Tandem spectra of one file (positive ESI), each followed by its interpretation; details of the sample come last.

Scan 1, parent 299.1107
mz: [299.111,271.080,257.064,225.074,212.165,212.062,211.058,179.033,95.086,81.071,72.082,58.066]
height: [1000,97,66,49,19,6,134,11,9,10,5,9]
[M+Na]+ of C12H20O7, probably Triethyl citrate, CCOC(=O)CC(O)(CC(=O)OCC)C(=O)OCC. Class: Carboxylic acids and derivatives. Confidence 0.89. Retention 3.6 min.
Assigned peaks: 81.071 C6H9+; 95.086 C7H11+; 179.033 C7H8NaO4+ (loss of C5H12O3); 211.058 C8H12NaO5+ (loss of C4H8O2); 225.074 C9H14NaO5+ (loss of C3H6O2); 257.064 C9H14NaO7+ (loss of C3H6); 271.080 C10H16NaO7+ (loss of C2H4); 299.111 precursor
Chance of each structure for C12H20O7 [M+Na]+: Triethyl citrate, CCOC(=O)CC(O)(CC(=O)OCC)C(=O)OCC, p=89%; something else, p=11%

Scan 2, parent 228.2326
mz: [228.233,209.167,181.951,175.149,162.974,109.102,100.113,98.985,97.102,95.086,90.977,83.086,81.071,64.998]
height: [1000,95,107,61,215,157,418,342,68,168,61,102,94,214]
Ion formula probably C14H30NO+. Retention 3.6 min.

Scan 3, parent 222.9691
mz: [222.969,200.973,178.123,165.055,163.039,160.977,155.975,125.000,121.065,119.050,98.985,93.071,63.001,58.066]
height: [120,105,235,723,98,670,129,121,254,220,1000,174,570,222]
Composition C4H10Cl2O4P+; not identified further. Retention 3.6 min.

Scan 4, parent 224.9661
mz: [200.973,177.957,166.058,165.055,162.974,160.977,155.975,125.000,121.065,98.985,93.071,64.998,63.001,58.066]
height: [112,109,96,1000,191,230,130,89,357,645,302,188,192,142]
Ion formula probably C4H10Cl2O4P+. What was isolated is the M+2 isotope of that ion. Retention 3.6 min.

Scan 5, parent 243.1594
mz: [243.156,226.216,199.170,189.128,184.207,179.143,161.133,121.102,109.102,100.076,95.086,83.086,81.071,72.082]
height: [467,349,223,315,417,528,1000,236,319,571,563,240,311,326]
Tentatively the lipid FA 13:2;O2 (C13H22O4, [M+H]+). Confidence 0.50. Retention 3.6 min.
Assigned peaks: 81.071 C6H9+ (loss of C7H14O4); 83.086 C6H11+ (loss of C7H12O4); 95.086 C7H11+ (loss of C6H12O4); 109.102 C8H13+ (loss of C5H10O4); 121.102 C9H13+ (loss of C4H10O4); 161.133 C12H17+ (loss of CH6O4); 179.143 C12H19O+ (loss of CH2O2 + H2O); 189.128 C13H17O+ (loss of 3 H2O); 199.170 C12H23O2+ (loss of CO2)

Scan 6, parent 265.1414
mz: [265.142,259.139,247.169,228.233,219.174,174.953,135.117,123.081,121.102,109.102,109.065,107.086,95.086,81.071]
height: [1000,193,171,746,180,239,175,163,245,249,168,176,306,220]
Likely formula C13H22O4 ([M+Na]+, ion C13H22NaO4+). Another ion of the same compound would help confirm this. Confidence 0.88. Retention 3.6 min.
Assigned peaks: 81.071 C6H9+ (loss of C7H13NaO4); 95.086 C7H11+ (loss of C6H11NaO4); 107.086 C8H11+ (loss of C5H11NaO4); 109.065 C7H9O+ (loss of C6H13NaO3); 109.102 C8H13+ (loss of C5H9NaO4); 121.102 C9H13+ (loss of C4H9NaO4); 123.081 C8H11O+ (loss of C5H11NaO3); 135.117 C10H15+ (loss of C3H7NaO4); 265.142 precursor

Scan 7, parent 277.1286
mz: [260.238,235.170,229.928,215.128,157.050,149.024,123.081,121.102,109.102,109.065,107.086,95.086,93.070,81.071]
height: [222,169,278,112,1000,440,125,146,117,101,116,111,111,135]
[M+H]+ of C12H20O7; best candidate, uncertain: Triethyl citrate, CCOC(=O)CC(O)(CC(=O)OCC)C(=O)OCC. Confidence 0.58. Retention 3.6 min.
Assigned peaks: 81.071 C6H9+ (loss of C6H12O7); 93.070 C7H9+ (loss of C5H12O7); 95.086 C7H11+ (loss of C5H10O7); 107.086 C8H11+ (loss of C4H10O7); 109.065 C7H9O+ (loss of C5H12O6); 109.102 C8H13+ (loss of C4H8O7); 121.102 C9H13+ (loss of C3H8O7); 123.081 C8H11O+ (loss of C4H10O6); 149.024 C8H5O3+ (loss of C4H16O4); 157.050 C7H9O4+ (loss of C5H12O3); 215.128 C11H19O4+ (loss of CH2O3)
Chance of each structure for C12H20O7 [M+H]+: Triethyl citrate, CCOC(=O)CC(O)(CC(=O)OCC)C(=O)OCC, p=58%; diethyl 3-hydroxy-3-(2-methoxyacetyl)pentanedioate, CCOC(=O)CC(O)(CC(=O)OCC)C(=O)COC, p=4%; something else, p=38%

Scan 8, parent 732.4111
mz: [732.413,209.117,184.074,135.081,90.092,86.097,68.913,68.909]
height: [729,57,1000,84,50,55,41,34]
By mass alone: 86.097 C5H12N+. Formula candidates: C43H58NO9+ (score 0.25, explains 66%). Retention 3.6 min.

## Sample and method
Sample origin: Mus musculus
Instrument: Q Exactive Plus
Treatment: imidacloprid
Strain: Neuro-2a
Material: cells
Dataset: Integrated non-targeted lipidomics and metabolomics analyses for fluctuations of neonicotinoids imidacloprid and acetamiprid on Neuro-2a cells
